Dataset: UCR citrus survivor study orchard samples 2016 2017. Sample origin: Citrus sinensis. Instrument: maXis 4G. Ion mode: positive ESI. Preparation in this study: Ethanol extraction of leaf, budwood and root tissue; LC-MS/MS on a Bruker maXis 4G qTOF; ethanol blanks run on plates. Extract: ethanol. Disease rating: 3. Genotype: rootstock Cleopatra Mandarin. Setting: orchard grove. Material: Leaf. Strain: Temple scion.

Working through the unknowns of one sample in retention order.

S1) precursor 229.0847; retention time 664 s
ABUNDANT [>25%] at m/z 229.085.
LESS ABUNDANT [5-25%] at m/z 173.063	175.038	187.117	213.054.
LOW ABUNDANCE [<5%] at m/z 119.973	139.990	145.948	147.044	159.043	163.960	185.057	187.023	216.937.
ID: Best ion formula, uncertain: C14H13O3+.

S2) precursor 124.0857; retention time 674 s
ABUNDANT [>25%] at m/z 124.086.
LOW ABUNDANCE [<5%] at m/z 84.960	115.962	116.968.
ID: Ion formula C6H10N3+; adduct and structure open. This scan alone may not settle the call.

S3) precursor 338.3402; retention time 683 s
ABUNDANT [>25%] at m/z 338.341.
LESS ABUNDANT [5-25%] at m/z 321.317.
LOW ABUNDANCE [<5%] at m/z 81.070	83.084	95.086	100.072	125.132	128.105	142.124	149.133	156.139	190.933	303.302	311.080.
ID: Best ion formula, uncertain: C22H44NO+.

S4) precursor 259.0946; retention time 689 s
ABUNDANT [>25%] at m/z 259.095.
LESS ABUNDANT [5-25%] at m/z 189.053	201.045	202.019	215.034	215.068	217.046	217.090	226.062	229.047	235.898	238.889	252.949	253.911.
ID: Ion formula C15H15O4+; adduct and structure open. This scan alone may not settle the call.

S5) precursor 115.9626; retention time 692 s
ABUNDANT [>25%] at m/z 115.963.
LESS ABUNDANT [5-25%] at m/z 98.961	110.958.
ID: Reads as inorganic or metal-containing ion. This scan alone may not settle the call. Confidence 0.78.

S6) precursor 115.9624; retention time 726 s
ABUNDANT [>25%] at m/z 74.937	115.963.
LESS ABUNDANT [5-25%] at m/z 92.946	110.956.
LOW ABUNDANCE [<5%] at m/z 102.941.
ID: Reads as inorganic or metal-containing ion. This scan alone may not settle the call. Confidence 0.72.

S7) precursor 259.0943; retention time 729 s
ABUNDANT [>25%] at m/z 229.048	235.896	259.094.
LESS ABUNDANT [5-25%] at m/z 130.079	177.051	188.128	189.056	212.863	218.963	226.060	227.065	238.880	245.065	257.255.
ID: Ion formula C15H15O4+; adduct and structure open. This scan alone may not settle the call.

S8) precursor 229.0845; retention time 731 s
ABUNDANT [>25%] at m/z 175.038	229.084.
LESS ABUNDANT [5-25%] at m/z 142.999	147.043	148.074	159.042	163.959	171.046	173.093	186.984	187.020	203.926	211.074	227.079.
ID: Best ion formula, uncertain: C14H13O3+.

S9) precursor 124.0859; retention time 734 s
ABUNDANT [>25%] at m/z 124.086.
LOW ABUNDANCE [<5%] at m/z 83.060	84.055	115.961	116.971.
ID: Ion formula C6H10N3+; adduct and structure open. This scan alone may not settle the call. Confidence 0.96.
Fragment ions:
  124.086 precursor
  84.055 C3H6N3+ (loss of C3H4)
  83.060 C4H7N2+ (loss of C2H3N)

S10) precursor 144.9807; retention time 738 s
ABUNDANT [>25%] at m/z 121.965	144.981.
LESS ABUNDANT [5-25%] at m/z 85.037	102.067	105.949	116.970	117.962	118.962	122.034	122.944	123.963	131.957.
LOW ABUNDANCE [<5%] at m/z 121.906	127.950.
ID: Reads as inorganic or metal-containing ion. Confidence 0.80.

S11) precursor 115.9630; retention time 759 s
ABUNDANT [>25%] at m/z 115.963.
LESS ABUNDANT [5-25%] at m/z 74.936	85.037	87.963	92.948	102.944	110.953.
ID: Reads as inorganic or metal-containing ion. This scan alone may not settle the call. Confidence 0.78.

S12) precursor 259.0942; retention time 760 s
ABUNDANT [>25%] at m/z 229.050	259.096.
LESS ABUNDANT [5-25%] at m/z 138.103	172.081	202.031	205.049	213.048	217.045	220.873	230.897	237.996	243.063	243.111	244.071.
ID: Ion formula C15H15O4+; adduct and structure open. This scan alone may not settle the call.

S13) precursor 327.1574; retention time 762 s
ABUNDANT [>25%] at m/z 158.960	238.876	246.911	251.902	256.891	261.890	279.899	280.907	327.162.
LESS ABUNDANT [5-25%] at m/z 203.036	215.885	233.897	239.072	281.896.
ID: Best ion formula, uncertain: C20H23O4+. This scan alone may not settle the call. Some main peaks are unassigned, so the spectrum may be mixed.

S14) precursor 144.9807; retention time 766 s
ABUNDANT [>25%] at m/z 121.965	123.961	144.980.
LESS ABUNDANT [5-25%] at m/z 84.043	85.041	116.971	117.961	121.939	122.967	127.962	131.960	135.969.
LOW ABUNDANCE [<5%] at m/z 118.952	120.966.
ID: Reads as inorganic or metal-containing ion. This scan alone may not settle the call. Confidence 0.57.

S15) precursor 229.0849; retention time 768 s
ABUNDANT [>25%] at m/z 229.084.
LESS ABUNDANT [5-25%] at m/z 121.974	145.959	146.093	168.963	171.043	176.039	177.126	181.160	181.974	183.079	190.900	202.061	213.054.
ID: Ion formula C14H13O3+; adduct and structure open. This scan alone may not settle the call.

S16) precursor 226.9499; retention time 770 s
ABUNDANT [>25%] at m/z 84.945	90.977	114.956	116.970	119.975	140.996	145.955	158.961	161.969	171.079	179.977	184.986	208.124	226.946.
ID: Reads as inorganic or metal-containing ion. This scan alone may not settle the call. Confidence 0.76.

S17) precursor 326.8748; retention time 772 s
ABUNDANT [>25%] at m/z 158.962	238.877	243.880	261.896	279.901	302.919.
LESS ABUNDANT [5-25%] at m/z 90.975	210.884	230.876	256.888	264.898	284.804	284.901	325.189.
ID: Not annotated.

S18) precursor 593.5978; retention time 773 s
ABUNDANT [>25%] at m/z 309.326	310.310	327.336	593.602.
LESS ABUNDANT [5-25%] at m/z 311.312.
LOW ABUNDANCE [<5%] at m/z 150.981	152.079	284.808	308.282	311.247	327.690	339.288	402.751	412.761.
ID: Candidate ion formulas, none certain: C38H77N2O2+, score 0.60. If right, neutral C38H76N2O2, [M+H]+. Under C38H77N2O2+: assigned ions: 327.336 C20H43N2O+, 310.310 C20H40NO+, 309.326 C20H41N2+.

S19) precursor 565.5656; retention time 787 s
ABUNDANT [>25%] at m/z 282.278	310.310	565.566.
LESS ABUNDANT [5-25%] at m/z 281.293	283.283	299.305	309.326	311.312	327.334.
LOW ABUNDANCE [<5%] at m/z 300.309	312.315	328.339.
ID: [M+H]+ of C36H72N2O2; probably N-[2-(hexadecanoylamino)ethyl]octadecanamide, CCCCCCCCCCCCCCCCCC(=O)NCCNC(=O)CCCCCCCCCCCCCCC or a near isomer. Confidence 0.73.
Fragment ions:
  565.566 precursor
  327.334 C20H43N2O+
  310.310 C20H40NO+
  309.326 C20H41N2+
  299.305 C18H39N2O+
  282.278 C18H36NO+
  281.293 C18H37N2+
Possible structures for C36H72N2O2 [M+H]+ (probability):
  N-[2-(hexadecanoylamino)ethyl]octadecanamide, CCCCCCCCCCCCCCCCCC(=O)NCCNC(=O)CCCCCCCCCCCCCCC, p=73%
  something else, p=27%

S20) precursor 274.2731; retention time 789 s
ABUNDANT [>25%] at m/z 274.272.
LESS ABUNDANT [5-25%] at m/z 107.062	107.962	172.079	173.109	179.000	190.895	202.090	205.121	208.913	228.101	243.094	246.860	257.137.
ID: Best ion formula, uncertain: C16H36NO2+. This scan alone may not settle the call.

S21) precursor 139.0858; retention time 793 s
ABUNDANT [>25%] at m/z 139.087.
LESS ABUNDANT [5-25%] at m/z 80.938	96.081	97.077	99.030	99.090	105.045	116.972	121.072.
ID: Best ion formula, uncertain: C7H11N2O+. Confidence 0.51.
Fragment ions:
  105.045 C6H5N2+ (loss of CH6O)
  97.077 C5H9N2+ (loss of C2H2O)
  96.081 C6H10N+ (loss of HNCO)
Possible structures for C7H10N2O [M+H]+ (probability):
  3,3a,4,5-tetrahydro-1H-pyrazolo[1,5-a]pyridin-2-one, O=C1CC2CCC=CN2N1, p=26%
  something else, p=74%

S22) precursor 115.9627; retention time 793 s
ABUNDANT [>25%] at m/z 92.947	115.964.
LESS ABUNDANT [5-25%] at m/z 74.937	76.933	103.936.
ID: Reads as inorganic or metal-containing ion. This scan alone may not settle the call. Confidence 0.73.

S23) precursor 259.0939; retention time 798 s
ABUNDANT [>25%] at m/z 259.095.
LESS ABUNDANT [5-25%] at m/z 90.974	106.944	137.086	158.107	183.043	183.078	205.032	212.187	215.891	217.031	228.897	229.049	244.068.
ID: Best ion formula, uncertain: C15H15O4+. This scan alone may not settle the call.

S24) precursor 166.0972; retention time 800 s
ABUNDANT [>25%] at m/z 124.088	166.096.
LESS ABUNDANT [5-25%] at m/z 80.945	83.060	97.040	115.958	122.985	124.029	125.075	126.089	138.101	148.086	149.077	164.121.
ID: C8H12N3O+; most likely C8H11N3O as [M+H]+. No structure assigned.

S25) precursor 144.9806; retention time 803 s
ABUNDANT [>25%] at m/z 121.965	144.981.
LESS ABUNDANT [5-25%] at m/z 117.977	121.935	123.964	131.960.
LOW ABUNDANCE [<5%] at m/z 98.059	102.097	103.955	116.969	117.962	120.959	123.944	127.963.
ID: Reads as inorganic or metal-containing ion. Confidence 0.80.

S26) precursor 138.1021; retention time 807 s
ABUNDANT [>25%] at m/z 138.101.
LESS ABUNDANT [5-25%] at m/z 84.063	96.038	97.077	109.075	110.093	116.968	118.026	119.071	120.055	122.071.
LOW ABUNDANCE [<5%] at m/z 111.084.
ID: Ion formula C7H12N3+; adduct and structure open. This scan alone may not settle the call.

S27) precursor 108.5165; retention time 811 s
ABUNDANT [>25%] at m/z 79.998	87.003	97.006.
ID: Reads as inorganic or metal-containing ion. This scan alone may not settle the call. Confidence 0.75.

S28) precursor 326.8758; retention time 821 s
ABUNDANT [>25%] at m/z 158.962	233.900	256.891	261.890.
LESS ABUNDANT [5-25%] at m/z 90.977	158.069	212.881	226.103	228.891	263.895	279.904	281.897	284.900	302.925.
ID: Reads as inorganic or metal-containing ion. This scan alone may not settle the call. Confidence 0.78.

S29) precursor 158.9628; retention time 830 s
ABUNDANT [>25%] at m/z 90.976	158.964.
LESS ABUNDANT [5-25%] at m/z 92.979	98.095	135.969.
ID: Reads as salt cluster ion (C2H2O4Na3+). This scan alone may not settle the call. Confidence 0.94.
